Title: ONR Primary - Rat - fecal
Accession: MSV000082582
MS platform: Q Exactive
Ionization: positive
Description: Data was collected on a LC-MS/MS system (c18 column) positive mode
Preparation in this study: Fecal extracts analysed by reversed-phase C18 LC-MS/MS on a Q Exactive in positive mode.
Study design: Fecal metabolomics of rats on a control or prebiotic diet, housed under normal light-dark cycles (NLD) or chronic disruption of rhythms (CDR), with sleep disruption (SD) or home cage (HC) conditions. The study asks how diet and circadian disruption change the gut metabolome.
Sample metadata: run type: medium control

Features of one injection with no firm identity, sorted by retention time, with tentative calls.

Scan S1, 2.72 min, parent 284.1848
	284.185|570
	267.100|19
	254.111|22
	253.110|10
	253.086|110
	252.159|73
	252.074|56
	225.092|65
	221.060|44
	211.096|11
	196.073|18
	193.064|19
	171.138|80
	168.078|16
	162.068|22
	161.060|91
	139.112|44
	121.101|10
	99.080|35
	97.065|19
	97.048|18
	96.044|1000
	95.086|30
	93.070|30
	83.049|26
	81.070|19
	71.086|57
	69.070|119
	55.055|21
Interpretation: Ion formula probably C15H26NO4+. Confidence 0.78.
Annotated peaks: 69.070 = C5H9+; 71.086 = C5H11+; 96.044 = C5H6NO+; 139.112 = C9H15O+; 171.138 = C10H19O2+; 252.159 = C14H22NO3+ loss of CH4O; 284.185 = C15H26NO4+ precursor

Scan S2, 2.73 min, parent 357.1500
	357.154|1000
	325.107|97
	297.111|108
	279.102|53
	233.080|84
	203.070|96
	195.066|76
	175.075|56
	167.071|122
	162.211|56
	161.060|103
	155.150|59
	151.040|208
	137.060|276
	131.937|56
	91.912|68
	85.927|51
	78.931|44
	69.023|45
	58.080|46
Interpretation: Fragments with one fitting formula: 167.071 C9H11O3+, 137.060 C8H9O2+. No formula scored well. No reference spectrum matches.

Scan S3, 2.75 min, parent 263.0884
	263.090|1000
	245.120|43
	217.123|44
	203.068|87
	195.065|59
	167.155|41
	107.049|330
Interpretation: Ion formula probably C12H16NaO5+. Confidence 0.87.
Annotated peaks: 107.049 = C7H7O+; 195.065 = C10H11O4+ loss of C2H5NaO; 203.068 = C10H12NaO3+ loss of C2H4O2; 263.090 = C12H16NaO5+ precursor

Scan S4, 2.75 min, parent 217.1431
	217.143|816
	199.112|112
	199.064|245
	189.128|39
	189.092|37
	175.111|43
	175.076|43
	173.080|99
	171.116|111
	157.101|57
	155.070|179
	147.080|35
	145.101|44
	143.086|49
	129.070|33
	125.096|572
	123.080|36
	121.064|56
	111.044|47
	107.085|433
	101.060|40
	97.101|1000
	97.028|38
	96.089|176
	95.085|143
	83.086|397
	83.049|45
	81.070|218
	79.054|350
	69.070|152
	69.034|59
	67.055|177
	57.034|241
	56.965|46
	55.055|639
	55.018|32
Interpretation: Tentatively the lipid MG 8:0;O (C11H22O5, [M+H-H2O]+). Confidence 0.76.
Annotated peaks: 55.055 = C4H7+; 57.034 = C3H5O+; 67.055 = C5H7+; 69.034 = C4H5O+; 69.070 = C5H9+; 79.054 = C6H7+; 81.070 = C6H9+; 83.049 = C5H7O+; 83.086 = C6H11+; 95.085 = C7H11+; 97.101 = C7H13+; 107.085 = C8H11+; 111.044 = C6H7O2+; 121.064 = C8H9O+ loss of C3H12O3; 125.096 = C8H13O+ loss of C3H8O3; 145.101 = C11H13+ loss of H8O4; 155.070 = C8H11O3+ loss of C3H10O; 173.080 = C8H13O4+ loss of C3H8; 217.143 = C11H21O4+ precursor

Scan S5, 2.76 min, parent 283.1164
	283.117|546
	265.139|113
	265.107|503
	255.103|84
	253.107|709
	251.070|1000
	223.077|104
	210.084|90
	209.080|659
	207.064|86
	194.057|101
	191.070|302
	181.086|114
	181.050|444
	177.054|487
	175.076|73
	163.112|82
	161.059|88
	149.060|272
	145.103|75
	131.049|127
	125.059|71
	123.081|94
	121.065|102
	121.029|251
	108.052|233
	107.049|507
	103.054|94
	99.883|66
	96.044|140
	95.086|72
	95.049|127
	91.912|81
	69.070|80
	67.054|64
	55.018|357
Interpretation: Ion formula probably C14H19O6+. This ion alone may not settle the call. Confidence 0.73.
Annotated peaks: 55.018 = C3H3O+; 67.054 = C5H7+; 69.070 = C5H9+; 95.049 = C6H7O+; 95.086 = C7H11+; 103.054 = C8H7+; 107.049 = C7H7O+; 121.029 = C7H5O2+; 121.065 = C8H9O+; 123.081 = C8H11O+; 125.059 = C7H9O2+; 131.049 = C9H7O+; 149.060 = C9H9O2+; 161.059 = C10H9O2+; 163.112 = C11H15O+; 175.076 = C11H11O2+; 177.054 = C10H9O3+; 181.050 = C9H9O4+; 181.086 = C10H13O3+; 191.070 = C11H11O3+ loss of C3H8O3; 194.057 = C10H10O4+•; 209.080 = C11H13O4+ loss of C3H6O2; 253.107 = C13H17O5+ loss of CH2O; 265.107 = C14H17O5+ loss of H2O; 283.117 = C14H19O6+ precursor

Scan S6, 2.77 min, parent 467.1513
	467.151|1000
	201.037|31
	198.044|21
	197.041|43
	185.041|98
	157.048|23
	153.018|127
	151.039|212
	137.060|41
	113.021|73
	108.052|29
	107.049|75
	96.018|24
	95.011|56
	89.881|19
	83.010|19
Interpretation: Ion formula probably C20H28NaO11+. Confidence 0.65.
Annotated peaks: 83.010 = C2H4NaO2+; 95.011 = C3H4NaO2+; 107.049 = C7H7O+; 113.021 = C3H6NaO3+; 137.060 = C8H9O2+; 151.039 = C8H7O3+; 153.018 = C7H5O4+; 157.048 = C5H10NaO4+; 185.041 = C6H10NaO5+; 197.041 = C7H10NaO5+; 201.037 = C6H10NaO6+; 467.151 = C20H28NaO11+ precursor

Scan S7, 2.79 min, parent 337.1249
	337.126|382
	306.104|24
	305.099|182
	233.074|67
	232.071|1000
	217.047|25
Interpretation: Ion C15H22NaO7+, likely [M+Na]+ of C15H22O7; structure open. Confidence 0.87.
Annotated peaks: 232.071 = C11H13NaO4+•; 305.099 = C14H18NaO6+ loss of CH4O; 337.126 = C15H22NaO7+ precursor
Ranked candidates for C15H22O7 [M+Na]+: COc1cc(C=CCO)cc(OC)c1OC(CO)C(O)CO (in silico) (18%); something else (82%)

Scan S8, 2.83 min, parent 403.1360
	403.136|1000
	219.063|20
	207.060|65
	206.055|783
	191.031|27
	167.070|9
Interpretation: [M+Na]+ of C19H24O8; best candidate, uncertain: COc1cc(C(O)C(CO)Oc2c(OC)cc(CO)cc2OC)ccc1O. Likely class: Dibenzylbutane lignans. Confidence 0.57.
Annotated peaks: 206.055 = C9H11NaO4+•; 403.136 = C19H24NaO8+ precursor
Ranked candidates for C19H24O8 [M+Na]+: COc1cc(C(O)C(CO)Oc2c(OC)cc(CO)cc2OC)ccc1O (57%); something else (43%)

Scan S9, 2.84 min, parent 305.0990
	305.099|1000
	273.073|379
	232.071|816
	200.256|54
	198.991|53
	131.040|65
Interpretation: Ion formula probably C14H18NaO6+. Confidence 0.90.
Annotated peaks: 232.071 = C11H13NaO4+•; 273.073 = C13H14NaO5+ loss of CH4O; 305.099 = C14H18NaO6+ precursor
Ranked candidates for C14H18O6 [M+Na]+: methyl 2-(4-butanoyl-5-hydroxy-2-methoxyphenoxy)acetate, CCCC(=O)c1cc(OC)c(OCC(=O)OC)cc1O (12%); something else (88%)

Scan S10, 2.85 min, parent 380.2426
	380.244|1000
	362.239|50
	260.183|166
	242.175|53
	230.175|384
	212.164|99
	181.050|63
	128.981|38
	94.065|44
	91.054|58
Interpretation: Ion formula probably C21H34NO5+. This scan alone may not settle the call. Confidence 0.70.
Annotated peaks: 91.054 = C7H7+; 94.065 = C6H8N+; 128.981 = C4HO5+; 181.050 = C9H9O4+; 212.164 = C12H22NO2+; 230.175 = C12H24NO3+; 242.175 = C13H24NO3+; 380.244 = C21H34NO5+ precursor
Ranked candidates for C21H30O5 [M+NH4]+: Hydrocortisone, CC12CCC(=O)C=C1CCC1C2C(O)CC2(C)C1CCC2(O)C(=O)CO (13%); something else (87%)

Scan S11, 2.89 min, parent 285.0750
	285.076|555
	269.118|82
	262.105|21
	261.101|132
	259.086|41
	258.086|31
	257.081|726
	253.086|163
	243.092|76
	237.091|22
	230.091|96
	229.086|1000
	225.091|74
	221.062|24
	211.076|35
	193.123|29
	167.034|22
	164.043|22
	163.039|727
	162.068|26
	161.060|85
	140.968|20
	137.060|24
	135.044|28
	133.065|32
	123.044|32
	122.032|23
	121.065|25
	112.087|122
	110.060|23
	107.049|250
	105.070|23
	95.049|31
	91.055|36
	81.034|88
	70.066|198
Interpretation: Losses from the precursor: CO to 257.081. Fragments with one fitting formula: 107.049 C7H7O+, 81.034 C5H5O+, 70.066 C4H8N+. Often a marker: 70.066 (proline immonium); isomers are possible. No formula scored well. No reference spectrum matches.

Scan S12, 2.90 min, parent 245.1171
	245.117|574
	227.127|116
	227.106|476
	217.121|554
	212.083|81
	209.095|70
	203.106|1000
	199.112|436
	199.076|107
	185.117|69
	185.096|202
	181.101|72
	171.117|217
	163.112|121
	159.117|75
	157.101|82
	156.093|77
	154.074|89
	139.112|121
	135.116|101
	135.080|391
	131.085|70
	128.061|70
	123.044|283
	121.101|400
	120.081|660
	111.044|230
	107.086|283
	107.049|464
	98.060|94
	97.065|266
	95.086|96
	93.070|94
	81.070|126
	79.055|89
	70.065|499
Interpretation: Losses from the precursor: H2O to 227.106, C2H2O to 203.106, CH2O2 to 199.112, C2H2O3 to 171.117. Fragments with one fitting formula: 171.117 C13H15+, 163.112 C11H15O+, 159.117 C12H15+, 157.101 C12H13+, 139.112 C9H15O+, 131.085 C10H11+, 123.044 C7H7O2+, 121.101 C9H13+, 120.081 C8H10N+, 111.044 C6H7O2+, 107.086 C8H11+, 107.049 C7H7O+, 98.060 C5H8NO+, 97.065 C6H9O+, 95.086 C7H11+, 93.070 C7H9+, 81.070 C6H9+, 79.055 C6H7+, 70.065 C4H8N+. Often a marker: 120.081 (phenylalanine immonium), 70.065 (proline immonium); isomers are possible. No formula scored well. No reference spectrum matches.

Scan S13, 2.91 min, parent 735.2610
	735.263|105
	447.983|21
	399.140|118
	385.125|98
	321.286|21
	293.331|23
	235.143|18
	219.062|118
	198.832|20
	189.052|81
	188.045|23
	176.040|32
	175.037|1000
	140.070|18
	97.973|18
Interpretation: Ion formula probably C37H44NaO14+. Confidence 0.66.
Annotated peaks: 175.037 = C8H8NaO3+; 189.052 = C9H10NaO3+; 219.062 = C10H12NaO4+; 385.125 = C19H22NaO7+; 399.140 = C20H24NaO7+; 735.263 = C37H44NaO14+ precursor
Ranked candidates for C37H44O14 [M+Na]+: COc1cc(C(O)C(CO)Oc2ccc(C(O)C(CO)Oc3ccc(C(O)C(CO)c4ccc(O)c(OC)c4)cc3OC)cc2OC)ccc1O (13%); something else (87%)

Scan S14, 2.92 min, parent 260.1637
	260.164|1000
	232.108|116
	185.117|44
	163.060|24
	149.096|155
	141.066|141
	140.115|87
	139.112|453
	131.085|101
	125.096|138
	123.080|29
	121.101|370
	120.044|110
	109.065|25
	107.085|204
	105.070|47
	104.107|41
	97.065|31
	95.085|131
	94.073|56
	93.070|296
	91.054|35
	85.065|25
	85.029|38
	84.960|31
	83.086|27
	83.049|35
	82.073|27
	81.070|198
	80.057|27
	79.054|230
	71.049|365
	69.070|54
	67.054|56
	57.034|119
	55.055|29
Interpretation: Ion C16H22NO2+, likely [M+H]+ of C16H21NO2; structure open. Confidence 0.82.
Annotated peaks: 55.055 = C4H7+; 57.034 = C3H5O+; 67.054 = C5H7+; 69.070 = C5H9+; 71.049 = C4H7O+; 79.054 = C6H7+; 81.070 = C6H9+; 83.049 = C5H7O+; 83.086 = C6H11+; 85.029 = C4H5O2+; 85.065 = C5H9O+; 91.054 = C7H7+; 93.070 = C7H9+; 95.085 = C7H11+; 97.065 = C6H9O+; 104.107 = C5H14NO+; 105.070 = C8H9+; 107.085 = C8H11+; 109.065 = C7H9O+; 120.044 = C7H6NO+; 121.101 = C9H13+; 123.080 = C8H11O+; 125.096 = C8H13O+; 131.085 = C10H11+; 139.112 = C9H15O+; 149.096 = C10H13O+; 260.164 = C16H22NO2+ precursor

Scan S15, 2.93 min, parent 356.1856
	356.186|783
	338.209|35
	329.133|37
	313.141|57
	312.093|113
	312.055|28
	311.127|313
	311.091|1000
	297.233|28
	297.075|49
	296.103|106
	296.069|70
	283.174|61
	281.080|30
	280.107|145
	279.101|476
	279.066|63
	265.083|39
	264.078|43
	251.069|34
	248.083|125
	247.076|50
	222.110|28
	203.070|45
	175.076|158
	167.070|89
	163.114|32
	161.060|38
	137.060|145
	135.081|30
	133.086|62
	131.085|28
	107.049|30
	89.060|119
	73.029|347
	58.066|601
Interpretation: Composition C21H26NO4+; not identified further. Confidence 0.97.
Annotated peaks: 58.066 = C3H8N+; 73.029 = C3H5O2+; 137.060 = C8H9O2+; 167.070 = C9H11O3+; 175.076 = C11H11O2+; 203.070 = C12H11O3+; 279.101 = C18H15O3+ loss of C3H11NO; 311.127 = C19H19O4+ loss of C2H7N; 356.186 = C21H26NO4+ precursor
